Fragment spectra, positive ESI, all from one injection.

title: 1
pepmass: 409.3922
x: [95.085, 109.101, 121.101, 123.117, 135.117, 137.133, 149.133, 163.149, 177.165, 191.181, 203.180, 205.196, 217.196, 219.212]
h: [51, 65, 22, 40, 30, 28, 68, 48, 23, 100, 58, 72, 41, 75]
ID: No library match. No formula scored well. Low-mass fragments fit 163.149 C12H19+. Elutes at 18.5 min.

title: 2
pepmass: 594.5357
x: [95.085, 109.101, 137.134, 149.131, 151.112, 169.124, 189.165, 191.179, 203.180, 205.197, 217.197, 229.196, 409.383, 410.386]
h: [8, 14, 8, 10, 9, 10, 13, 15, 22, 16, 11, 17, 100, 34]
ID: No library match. No formula scored well. Low-mass fragments fit 169.124 C10H17O2+, 137.134 C10H17+. Elutes at 18.6 min.

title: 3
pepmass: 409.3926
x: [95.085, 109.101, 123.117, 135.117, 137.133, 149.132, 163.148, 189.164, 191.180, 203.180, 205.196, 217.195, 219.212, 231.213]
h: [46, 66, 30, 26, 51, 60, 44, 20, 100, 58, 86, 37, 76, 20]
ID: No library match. No formula scored well. Low-mass fragments fit 137.133 C10H17+. Elutes at 18.6 min.

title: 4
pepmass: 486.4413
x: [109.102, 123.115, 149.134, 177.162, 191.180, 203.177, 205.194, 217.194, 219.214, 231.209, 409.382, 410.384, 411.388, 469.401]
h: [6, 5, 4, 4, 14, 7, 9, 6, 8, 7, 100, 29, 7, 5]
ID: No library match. Candidate ion formulas, none certain: C31H56N3O+ (80% of fragment height). Low-mass fragments fit 109.102 C8H13+. Elutes at 18.6 min.

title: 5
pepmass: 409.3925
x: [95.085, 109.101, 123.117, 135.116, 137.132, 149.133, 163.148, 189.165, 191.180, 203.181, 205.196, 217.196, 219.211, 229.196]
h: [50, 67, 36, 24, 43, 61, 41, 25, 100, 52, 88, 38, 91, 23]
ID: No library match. No formula scored well. Elutes at 18.7 min.

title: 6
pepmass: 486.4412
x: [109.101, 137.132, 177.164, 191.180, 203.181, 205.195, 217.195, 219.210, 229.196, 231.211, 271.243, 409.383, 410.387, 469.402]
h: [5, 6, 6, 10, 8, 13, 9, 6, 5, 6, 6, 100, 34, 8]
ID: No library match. Candidate ion formulas, none certain: C31H56N3O+ (97% of fragment height). Elutes at 18.7 min.

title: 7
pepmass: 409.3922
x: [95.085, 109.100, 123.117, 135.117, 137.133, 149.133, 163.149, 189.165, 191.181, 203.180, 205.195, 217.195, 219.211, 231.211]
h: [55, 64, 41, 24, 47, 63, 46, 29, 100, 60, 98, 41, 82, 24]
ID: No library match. No formula scored well. Low-mass fragments fit 163.149 C12H19+, 137.133 C10H17+. Elutes at 18.7 min.

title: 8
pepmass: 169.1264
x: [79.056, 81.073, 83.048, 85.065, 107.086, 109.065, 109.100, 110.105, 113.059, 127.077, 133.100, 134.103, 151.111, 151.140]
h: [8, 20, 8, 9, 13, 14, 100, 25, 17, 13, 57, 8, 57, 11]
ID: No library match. No formula scored well. Elutes at 18.7 min.

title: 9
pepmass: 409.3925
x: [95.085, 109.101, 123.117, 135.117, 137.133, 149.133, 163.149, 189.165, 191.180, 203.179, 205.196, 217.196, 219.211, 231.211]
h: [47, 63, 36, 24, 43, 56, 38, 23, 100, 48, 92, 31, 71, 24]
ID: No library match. No formula scored well. Low-mass fragments fit 163.149 C12H19+, 137.133 C10H17+. Elutes at 18.7 min.

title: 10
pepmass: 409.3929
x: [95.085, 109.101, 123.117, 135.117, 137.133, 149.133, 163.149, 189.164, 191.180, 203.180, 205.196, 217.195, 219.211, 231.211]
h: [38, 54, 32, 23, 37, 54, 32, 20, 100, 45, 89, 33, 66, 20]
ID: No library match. No formula scored well. Low-mass fragments fit 163.149 C12H19+, 137.133 C10H17+, 135.117 C10H15+. Elutes at 18.7 min.

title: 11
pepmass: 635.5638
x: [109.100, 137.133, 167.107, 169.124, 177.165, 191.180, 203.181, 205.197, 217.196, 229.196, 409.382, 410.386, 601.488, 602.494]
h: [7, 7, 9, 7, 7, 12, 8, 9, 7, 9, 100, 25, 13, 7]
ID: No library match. No formula scored well. Low-mass fragments fit 169.124 C10H17O2+, 137.133 C10H17+. Elutes at 18.8 min.

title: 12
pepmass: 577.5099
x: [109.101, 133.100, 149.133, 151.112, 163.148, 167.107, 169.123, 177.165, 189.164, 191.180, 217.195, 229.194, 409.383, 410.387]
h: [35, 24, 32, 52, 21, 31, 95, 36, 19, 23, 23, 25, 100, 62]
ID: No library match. No formula scored well. Elutes at 18.8 min.

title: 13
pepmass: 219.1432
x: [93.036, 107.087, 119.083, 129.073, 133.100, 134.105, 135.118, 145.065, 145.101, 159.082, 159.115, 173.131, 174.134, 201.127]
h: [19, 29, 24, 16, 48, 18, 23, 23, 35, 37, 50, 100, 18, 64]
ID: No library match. No formula scored well. Elutes at 18.8 min.

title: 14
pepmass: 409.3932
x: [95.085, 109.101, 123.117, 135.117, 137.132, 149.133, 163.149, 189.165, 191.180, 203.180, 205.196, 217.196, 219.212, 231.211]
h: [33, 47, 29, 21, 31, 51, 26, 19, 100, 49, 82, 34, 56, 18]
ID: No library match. No formula scored well. Low-mass fragments fit 163.149 C12H19+. Elutes at 18.8 min.

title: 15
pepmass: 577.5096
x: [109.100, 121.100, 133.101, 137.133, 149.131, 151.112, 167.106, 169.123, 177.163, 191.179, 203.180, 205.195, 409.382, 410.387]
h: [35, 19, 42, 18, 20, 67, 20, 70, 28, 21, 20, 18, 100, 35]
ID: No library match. No formula scored well. Elutes at 18.8 min.

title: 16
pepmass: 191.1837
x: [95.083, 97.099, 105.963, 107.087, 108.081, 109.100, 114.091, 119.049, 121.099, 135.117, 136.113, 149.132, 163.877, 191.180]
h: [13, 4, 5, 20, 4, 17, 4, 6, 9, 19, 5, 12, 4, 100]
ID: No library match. No formula scored well. Elutes at 18.8 min.

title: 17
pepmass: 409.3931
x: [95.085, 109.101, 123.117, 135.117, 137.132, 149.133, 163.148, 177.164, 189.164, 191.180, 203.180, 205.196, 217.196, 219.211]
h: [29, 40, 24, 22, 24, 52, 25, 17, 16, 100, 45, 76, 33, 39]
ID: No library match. No formula scored well. Low-mass fragments fit 163.148 C12H19+. Elutes at 18.8 min.

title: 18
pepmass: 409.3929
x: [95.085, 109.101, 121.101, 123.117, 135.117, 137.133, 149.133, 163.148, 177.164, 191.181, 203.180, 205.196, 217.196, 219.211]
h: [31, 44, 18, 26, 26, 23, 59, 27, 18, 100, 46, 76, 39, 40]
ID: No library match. No formula scored well. Elutes at 18.8 min.

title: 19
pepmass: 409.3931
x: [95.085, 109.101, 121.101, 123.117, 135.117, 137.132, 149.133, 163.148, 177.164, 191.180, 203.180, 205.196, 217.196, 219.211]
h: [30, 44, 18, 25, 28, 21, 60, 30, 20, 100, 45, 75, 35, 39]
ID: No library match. No formula scored well. Low-mass fragments fit 135.117 C10H15+. Elutes at 18.9 min.

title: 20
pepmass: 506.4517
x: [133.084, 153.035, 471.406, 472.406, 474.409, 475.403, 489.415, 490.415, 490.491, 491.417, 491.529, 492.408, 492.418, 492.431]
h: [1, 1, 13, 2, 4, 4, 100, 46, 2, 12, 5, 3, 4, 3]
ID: Composition C30H61NNaO3+; not identified further. This ion alone may not settle the call. Elutes at 18.9 min.

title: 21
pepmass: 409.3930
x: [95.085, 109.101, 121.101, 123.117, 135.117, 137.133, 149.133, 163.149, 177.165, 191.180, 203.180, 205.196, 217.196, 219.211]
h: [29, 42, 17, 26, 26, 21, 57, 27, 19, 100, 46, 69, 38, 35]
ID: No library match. No formula scored well. Low-mass fragments fit 163.149 C12H19+, 137.133 C10H17+. Elutes at 18.9 min.

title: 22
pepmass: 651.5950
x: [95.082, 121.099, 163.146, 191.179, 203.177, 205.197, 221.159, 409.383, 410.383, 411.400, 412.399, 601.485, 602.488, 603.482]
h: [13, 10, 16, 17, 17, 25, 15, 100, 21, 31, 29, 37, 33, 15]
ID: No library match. No formula scored well. Elutes at 18.9 min.

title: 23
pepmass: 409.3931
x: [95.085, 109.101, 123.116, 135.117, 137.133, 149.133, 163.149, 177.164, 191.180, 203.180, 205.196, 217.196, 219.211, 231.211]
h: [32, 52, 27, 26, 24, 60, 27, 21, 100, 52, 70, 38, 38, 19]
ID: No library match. No formula scored well. Low-mass fragments fit 163.149 C12H19+. Elutes at 18.9 min.

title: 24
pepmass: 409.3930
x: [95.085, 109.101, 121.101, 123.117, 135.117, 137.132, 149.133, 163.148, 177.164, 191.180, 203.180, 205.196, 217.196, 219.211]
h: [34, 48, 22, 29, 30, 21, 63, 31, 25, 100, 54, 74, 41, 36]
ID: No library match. No formula scored well. Low-mass fragments fit 163.148 C12H19+, 135.117 C10H15+. Elutes at 18.9 min.

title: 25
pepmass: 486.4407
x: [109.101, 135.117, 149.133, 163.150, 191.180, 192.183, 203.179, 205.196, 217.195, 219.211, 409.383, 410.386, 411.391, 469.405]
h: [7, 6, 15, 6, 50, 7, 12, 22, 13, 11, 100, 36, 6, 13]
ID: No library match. Candidate ion formulas, none certain: C31H56N3O+ (90% of fragment height). Low-mass fragments fit 163.150 C12H19+. Elutes at 18.9 min.

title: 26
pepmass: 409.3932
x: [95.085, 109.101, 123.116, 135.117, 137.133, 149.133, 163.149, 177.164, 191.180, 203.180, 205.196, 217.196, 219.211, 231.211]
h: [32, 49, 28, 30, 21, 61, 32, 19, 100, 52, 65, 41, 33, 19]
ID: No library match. No formula scored well. Low-mass fragments fit 163.149 C12H19+, 135.117 C10H15+. Elutes at 18.9 min.

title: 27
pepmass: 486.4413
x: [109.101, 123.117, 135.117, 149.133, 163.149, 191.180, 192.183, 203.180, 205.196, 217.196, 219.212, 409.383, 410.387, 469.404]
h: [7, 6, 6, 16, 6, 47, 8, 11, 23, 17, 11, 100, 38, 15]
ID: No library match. Candidate ion formulas, none certain: C31H56N3O+ (93% of fragment height). Low-mass fragments fit 163.149 C12H19+. Elutes at 18.9 min.

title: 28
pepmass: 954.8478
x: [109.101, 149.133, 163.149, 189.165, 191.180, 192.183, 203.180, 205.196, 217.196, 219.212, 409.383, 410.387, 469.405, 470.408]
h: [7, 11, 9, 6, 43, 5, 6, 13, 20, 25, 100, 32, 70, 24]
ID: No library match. No formula scored well. Low-mass fragments fit 163.149 C12H19+. Elutes at 18.9 min.

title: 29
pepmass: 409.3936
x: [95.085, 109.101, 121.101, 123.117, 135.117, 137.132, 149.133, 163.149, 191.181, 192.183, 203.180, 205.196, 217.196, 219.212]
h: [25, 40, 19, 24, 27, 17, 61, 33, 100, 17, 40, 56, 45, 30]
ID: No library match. No formula scored well. Low-mass fragments fit 163.149 C12H19+, 135.117 C10H15+. Elutes at 18.9 min.

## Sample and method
Organism or sample type: Euphorbia horrida
Mass spectrometer: Maxis II q-TOF
Study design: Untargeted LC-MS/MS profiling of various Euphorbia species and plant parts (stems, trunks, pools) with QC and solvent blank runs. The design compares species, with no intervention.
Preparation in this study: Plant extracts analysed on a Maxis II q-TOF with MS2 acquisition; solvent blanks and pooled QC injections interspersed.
Data set: Various plant parts
Keywords: Euphorbia, LC-MS
Repository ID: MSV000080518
